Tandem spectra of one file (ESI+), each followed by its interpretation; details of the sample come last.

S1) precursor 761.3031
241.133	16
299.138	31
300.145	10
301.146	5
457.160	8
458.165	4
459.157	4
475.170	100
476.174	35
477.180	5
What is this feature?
[M+H]+ of C39H44N4O12; a weak lead is C=CC1=C(C)C(=Cc2[nH]c(Cc3[nH]c(C=C4NC(=O)C(C)=C4C=C)c(C)c3CCC(=O)O)c(CCC(=O)OC3C(O)OC(C(=O)O)C(O)C3O)c2C)NC1=O or something close to it. Class: Tetrapyrroles and derivatives. Retention 285 s.
Ranked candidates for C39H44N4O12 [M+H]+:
  Bilirubin glucuronide, C=CC1=C(C)C(=Cc2[nH]c(Cc3[nH]c(C=C4NC(=O)C(C)=C4C=C)c(C)c3CCC(=O)O)c(CCC(=O)OC3OC(C(=O)O)C(O)C(O)C3O)c2C)NC1=O 0.22
  mono(glucosyluronic acid)bilirubin, C=CC1=C(C)C(=Cc2[nH]c(Cc3[nH]c(C=C4NC(=O)C(C)=C4C=C)c(C)c3CCC(=O)OC3OC(C(=O)O)C(O)C(O)C3O)c(CCC(=O)O)c2C)NC1=O 0.13
  C=CC1=C(C)C(=Cc2[nH]c(Cc3[nH]c(C=C4NC(=O)C(C)=C4C=C)c(C)c3CCC(=O)O)c(CCC(=O)OC3C(O)OC(C(=O)O)C(O)C3O)c2C)NC1=O 0.12
  C=CC1=C(C)C(=Cc2[nH]c(Cc3[nH]c(C=C4NC(=O)C(C)=C4C=C)c(C)c3CCC(=O)OC3C(O)C(O)OC(C(=O)O)C3O)c(CCC(=O)O)c2C)NC1=O 0.04
  C=CC1=C(C)C(=Cc2[nH]c(Cc3[nH]c(C=C4NC(=O)C(C)=C4C=C)c(C)c3CCC(=O)O)c(CCC(=O)OC3C(O)C(O)OC(C(=O)O)C3O)c2C)NC1=O 0.03
  something else 0.46
Annotated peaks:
  241.133 C15H17N2O+
  299.138 C17H19N2O3+
  300.145 C14H22NO6+
  457.160 C23H25N2O8+
  458.165 C20H28NO11+

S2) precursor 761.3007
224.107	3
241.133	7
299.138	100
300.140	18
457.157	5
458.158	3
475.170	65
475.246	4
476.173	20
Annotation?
[M+H]+ of C39H44N4O12; a weak lead is Bilirubin glucuronide, C=CC1=C(C)C(=Cc2[nH]c(Cc3[nH]c(C=C4NC(=O)C(C)=C4C=C)c(C)c3CCC(=O)O)c(CCC(=O)OC3OC(C(=O)O)C(O)C(O)C3O)c2C)NC1=O or something close to it. Retention 287 s.
Ranked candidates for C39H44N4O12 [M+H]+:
  Bilirubin glucuronide, C=CC1=C(C)C(=Cc2[nH]c(Cc3[nH]c(C=C4NC(=O)C(C)=C4C=C)c(C)c3CCC(=O)O)c(CCC(=O)OC3OC(C(=O)O)C(O)C(O)C3O)c2C)NC1=O 0.23
  mono(glucosyluronic acid)bilirubin, C=CC1=C(C)C(=Cc2[nH]c(Cc3[nH]c(C=C4NC(=O)C(C)=C4C=C)c(C)c3CCC(=O)OC3OC(C(=O)O)C(O)C(O)C3O)c(CCC(=O)O)c2C)NC1=O 0.21
  C=CC1=C(C)C(=Cc2[nH]c(Cc3[nH]c(C=C4NC(=O)C(C)=C4C=C)c(C)c3CCC(=O)O)c(CCC(=O)OC3C(O)C(O)OC(C(=O)O)C3O)c2C)NC1=O 0.03
  C=CC1=C(C)C(=Cc2[nH]c(Cc3[nH]c(C=C4NC(=O)C(C)=C4C=C)c(C)c3CCC(=O)O)c(CCC(=O)OC3C(O)OC(C(=O)O)C(O)C3O)c2C)NC1=O 0.03
  something else 0.50
Annotated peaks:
  241.133 C15H17N2O+
  299.138 C17H19N2O3+

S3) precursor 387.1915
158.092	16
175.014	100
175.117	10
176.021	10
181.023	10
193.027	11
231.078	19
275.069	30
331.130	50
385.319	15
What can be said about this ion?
Ion C21H27N2O5+, likely [M+H]+ of C21H26N2O5; structure open. Retention 295 s.
Annotated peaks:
  331.130 C17H19N2O5+ (C4H8 lost)

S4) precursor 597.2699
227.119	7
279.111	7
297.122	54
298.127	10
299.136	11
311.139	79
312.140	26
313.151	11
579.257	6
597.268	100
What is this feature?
Ion C34H37N4O6+, likely [M+H]+ of C34H36N4O6; structure open. Retention 296 s.
Ranked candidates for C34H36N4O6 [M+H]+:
  C=CC1=C(C)C(C=c2[nH]c(=Cc3[nH]c(C=C4NC(=O)C(C)=C4C=C)c(C)c3CCC(=O)O)c(CCC(=O)OC)c2C)=NC1=O (in silico) 0.05
  C=CC1=C(C)C(C=c2[nH]c(=Cc3[nH]c(C=C4NC(=O)C(C)=C4C=C)c(C)c3CCC(=O)OC)c(CCC(=O)O)c2C)=NC1=O (in silico) 0.05
  something else 0.90
Annotated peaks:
  227.119 C14H15N2O+
  279.111 C17H15N2O2+
  297.122 C17H17N2O3+
  299.136 C12H19N4O5+
  311.139 C18H19N2O3+
  313.151 C13H21N4O5+
  579.257 C34H35N4O5+ (H2O lost)
  597.268 C34H37N4O6+ precursor

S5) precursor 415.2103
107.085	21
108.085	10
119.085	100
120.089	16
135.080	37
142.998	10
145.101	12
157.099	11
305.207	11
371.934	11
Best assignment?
Tentative composition C24H31O6+. A better scan would help confirm this. Retention 297 s.
Annotated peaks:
  107.085 C8H11+
  119.085 C9H11+
  135.080 C9H11O+
  142.998 C5H3O5+
  145.101 C11H13+

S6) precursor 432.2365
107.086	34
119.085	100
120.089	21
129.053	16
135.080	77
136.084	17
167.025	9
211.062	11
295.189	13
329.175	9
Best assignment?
Tentative composition C24H34NO6+. A better scan would help confirm this. Retention 307 s.
Annotated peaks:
  107.086 C8H11+
  119.085 C9H11+
  135.080 C9H11O+
  211.062 C13H9NO2+•
  295.189 C17H27O4+
  329.175 C20H25O4+

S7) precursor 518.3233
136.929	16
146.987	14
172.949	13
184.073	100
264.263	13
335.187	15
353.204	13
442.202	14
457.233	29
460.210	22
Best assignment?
Tentative composition C26H49NO7P+. Retention 332 s.

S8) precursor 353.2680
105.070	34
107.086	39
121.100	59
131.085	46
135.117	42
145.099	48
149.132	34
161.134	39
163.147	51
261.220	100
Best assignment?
Ion C21H37O4+, likely [M+H]+ of C21H36O4; structure open. Retention 333 s.
Annotated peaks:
  105.070 C8H9+
  107.086 C8H11+
  121.100 C9H13+
  131.085 C10H11+
  135.117 C10H15+
  149.132 C11H17+
  163.147 C12H19+
  261.220 C18H29O+ (C3H8O3 lost)

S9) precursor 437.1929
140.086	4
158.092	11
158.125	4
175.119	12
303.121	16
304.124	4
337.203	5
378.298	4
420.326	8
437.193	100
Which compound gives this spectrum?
Tentative composition C24H30NaO6+. A better scan would help confirm this. Retention 335 s.

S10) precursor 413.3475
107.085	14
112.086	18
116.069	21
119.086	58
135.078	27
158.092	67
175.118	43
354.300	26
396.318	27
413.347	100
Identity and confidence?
[M+H]+ of C22H44N4O3; probably C16:0 N-Acyl Arginine, CCCCCCCCCCCCCCCC(=O)NC(CCCN=C(N)N)C(=O)O or a near isomer. Retention 355 s.
Ranked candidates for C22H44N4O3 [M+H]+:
  C16:0 N-Acyl Arginine, CCCCCCCCCCCCCCCC(=O)NC(CCCN=C(N)N)C(=O)O 0.17
  something else 0.83
Annotated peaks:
  107.085 C8H11+
  112.086 C5H10N3+
  119.086 C9H11+
  135.078 C7H9N3+•
  158.092 C6H12N3O2+
  175.118 C6H15N4O2+
  354.300 C21H40NO3+ (CH5N3 lost)
  413.347 C22H45N4O3+ precursor

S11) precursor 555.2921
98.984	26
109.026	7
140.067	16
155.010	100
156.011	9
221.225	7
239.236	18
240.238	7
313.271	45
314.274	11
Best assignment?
Tentatively the lipid LPI 16:0 (C25H49O12P, [M+H-H2O]+). Retention 359 s.
Annotated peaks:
  98.984 H4O4P+
  155.010 C3H8O5P+
  221.225 C16H29+
  239.236 C16H31O+
  313.271 C19H37O3+

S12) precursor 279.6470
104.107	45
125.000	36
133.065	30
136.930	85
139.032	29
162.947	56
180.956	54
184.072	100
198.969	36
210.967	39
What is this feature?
No formula scored well. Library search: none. Retention 359 s.

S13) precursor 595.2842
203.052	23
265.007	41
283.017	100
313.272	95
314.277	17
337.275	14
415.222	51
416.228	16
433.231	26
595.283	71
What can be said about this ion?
Ion formula C25H49NaO12P+; adduct and structure open. Retention 360 s.
Annotated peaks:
  203.052 C6H12NaO6+
  265.007 C6H11NaO8P+
  313.272 C19H37O3+
  337.275 C21H37O3+
  415.222 C19H37NaO6P+
  433.231 C19H39NaO7P+
  595.283 C25H49NaO12P+ precursor

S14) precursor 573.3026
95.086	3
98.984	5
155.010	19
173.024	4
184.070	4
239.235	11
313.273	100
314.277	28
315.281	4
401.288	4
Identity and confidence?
Tentatively the lipid LPI 16:0 (C25H49O12P, [M+H]+). Retention 362 s.
Annotated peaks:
  98.984 H4O4P+
  155.010 C3H8O5P+
  313.273 C19H37O3+
  401.288 C22H41O6+

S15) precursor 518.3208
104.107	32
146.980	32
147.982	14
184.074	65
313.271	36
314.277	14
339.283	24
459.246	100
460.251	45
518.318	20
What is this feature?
Ion C24H50NNaO7P+, likely [M+Na]+ of C24H50NO7P; structure open. Retention 378 s.
Annotated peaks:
  104.107 C5H14NO+
  146.980 C2H5NaO4P+
  459.246 C21H41NaO7P+ (C3H9N lost)
  518.318 C24H50NNaO7P+ precursor

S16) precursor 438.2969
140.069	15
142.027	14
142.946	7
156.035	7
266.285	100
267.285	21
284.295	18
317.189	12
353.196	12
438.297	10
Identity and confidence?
Likely the lipid LPE O-16:1 (C21H44NO6P, [M+H]+). Retention 392 s.
Annotated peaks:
  140.069 C7H10NO2+
  266.285 C18H36N+
  284.295 C18H38NO+
  438.297 C21H45NO6P+ precursor

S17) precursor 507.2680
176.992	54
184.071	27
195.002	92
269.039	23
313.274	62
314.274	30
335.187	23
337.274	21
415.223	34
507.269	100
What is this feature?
Tentatively the lipid LPG 16:0 (C22H45O9P, [M+Na]+). Retention 394 s.
Annotated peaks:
  176.992 C3H7NaO5P+
  195.002 C3H9NaO6P+
  313.274 C19H37O3+
  335.187 C19H27O5+
  337.274 C21H37O3+
  507.269 C22H45NaO9P+ precursor

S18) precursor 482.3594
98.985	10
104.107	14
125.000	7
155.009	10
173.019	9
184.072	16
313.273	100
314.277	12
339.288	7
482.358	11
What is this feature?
Likely the lipid LPC O-16:0 (C24H52NO6P, [M+H]+). Retention 396 s.
Annotated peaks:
  98.985 H4O4P+
  104.107 C5H14NO+
  125.000 C2H6O4P+
  155.009 C3H8O5P+
  184.072 C5H15NO4P+
  313.273 C19H37O3+
  339.288 C21H39O3+
  482.358 C24H53NO6P+ precursor

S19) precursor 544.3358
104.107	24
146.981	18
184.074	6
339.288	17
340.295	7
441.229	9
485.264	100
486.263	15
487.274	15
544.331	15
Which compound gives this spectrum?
Tentative composition C26H52NNaO7P+. Retention 398 s.
Annotated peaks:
  104.107 C5H14NO+
  146.981 C2H5NaO4P+
  485.264 C23H43NaO7P+ (C3H9N lost)
  544.331 C26H52NNaO7P+ precursor

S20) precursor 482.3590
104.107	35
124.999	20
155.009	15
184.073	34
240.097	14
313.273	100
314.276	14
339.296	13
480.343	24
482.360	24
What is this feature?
Likely the lipid LPC O-16:0 (C24H52NO6P, [M+H]+). Retention 400 s.
Annotated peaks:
  104.107 C5H14NO+
  124.999 C2H6O4P+
  155.009 C3H8O5P+
  184.073 C5H15NO4P+
  313.273 C19H37O3+
  482.360 C24H53NO6P+ precursor

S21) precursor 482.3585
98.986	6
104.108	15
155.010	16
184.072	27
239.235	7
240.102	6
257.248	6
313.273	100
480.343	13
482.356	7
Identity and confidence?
Tentatively the lipid LPC O-16:0 (C24H52NO6P, [M+H]+). Retention 403 s.
Annotated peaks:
  104.108 C5H14NO+
  155.010 C3H8O5P+
  184.072 C5H15NO4P+
  239.235 C16H31O+
  257.248 C16H33O2+
  313.273 C19H37O3+
  482.356 C24H53NO6P+ precursor

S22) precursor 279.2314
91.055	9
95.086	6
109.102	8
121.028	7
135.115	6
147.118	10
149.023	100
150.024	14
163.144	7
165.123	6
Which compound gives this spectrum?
Tentative composition C18H31O2+. Much of the strong signal is not assigned to this ion. Retention 444 s.

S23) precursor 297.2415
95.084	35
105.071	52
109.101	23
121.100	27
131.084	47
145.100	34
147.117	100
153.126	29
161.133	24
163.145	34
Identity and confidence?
Ion C18H33O3+, likely [M+H]+ of C18H32O3; structure open. Retention 444 s.

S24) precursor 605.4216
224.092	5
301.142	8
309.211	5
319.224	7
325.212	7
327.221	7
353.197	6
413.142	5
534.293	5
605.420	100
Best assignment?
Tentative composition C30H62NaO10+. Another ion of the same compound would help confirm this. Retention 447 s.

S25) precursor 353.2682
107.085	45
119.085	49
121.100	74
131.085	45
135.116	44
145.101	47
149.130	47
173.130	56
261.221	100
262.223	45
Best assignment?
Tentatively the lipid MG 18:3 (C21H36O4, [M+H]+). Retention 453 s.
Annotated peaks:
  107.085 C8H11+
  119.085 C9H11+
  121.100 C9H13+
  131.085 C10H11+
  135.116 C10H15+
  145.101 C11H13+
  261.221 C18H29O+ (C3H8O3 lost)

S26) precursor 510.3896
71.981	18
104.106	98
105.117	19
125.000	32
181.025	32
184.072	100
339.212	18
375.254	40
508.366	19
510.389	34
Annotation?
Tentatively the lipid LPC O-18:0 (C26H56NO6P, [M+H]+). Retention 471 s.

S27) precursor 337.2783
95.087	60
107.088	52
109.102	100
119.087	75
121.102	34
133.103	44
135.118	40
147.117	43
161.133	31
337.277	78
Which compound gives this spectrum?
Small ions: 109.102 C8H13+. No formula scored well. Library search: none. Retention 501 s.

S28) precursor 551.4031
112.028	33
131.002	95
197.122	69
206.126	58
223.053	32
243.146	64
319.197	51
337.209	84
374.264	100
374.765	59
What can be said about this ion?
No formula scored well. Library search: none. Retention 501 s.

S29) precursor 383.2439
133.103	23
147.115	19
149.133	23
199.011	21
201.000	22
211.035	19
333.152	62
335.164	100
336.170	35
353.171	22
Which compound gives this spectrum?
Small ions: 149.133 C11H17+. No formula scored well. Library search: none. Retention 507 s.

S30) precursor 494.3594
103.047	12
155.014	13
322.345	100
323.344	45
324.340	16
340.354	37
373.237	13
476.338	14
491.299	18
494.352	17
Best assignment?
Tentative composition C25H53NO6P+. Retention 540 s.

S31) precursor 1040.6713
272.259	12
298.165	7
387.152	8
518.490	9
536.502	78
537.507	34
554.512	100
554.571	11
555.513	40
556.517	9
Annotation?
Ion C52H98NO19+, likely [M+H]+ of C52H97NO19; structure open. Much of the strong signal is not assigned to this ion. Retention 677 s.

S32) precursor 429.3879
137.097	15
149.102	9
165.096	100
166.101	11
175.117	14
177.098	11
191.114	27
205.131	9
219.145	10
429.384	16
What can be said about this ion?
Small ions: 137.097 C9H13O+. No formula scored well. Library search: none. Retention 791 s.

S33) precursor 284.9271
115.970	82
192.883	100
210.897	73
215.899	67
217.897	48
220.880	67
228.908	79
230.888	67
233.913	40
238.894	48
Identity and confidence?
Reads as inorganic or metal-containing ion. A better scan would help confirm this. Retention 903 s.

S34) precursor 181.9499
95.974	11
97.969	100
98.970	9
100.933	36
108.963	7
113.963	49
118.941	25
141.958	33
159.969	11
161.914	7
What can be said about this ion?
Reads as inorganic or metal-containing ion. Retention 1010 s.

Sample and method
Sample origin: Homo sapiens
Instrument: maXis
Preparation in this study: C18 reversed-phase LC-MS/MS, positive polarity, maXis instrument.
Run details: method: C18 LC-MS/MS, positive mode, maXis; material: stool; clinical group: inflammatory bowel disease
Project: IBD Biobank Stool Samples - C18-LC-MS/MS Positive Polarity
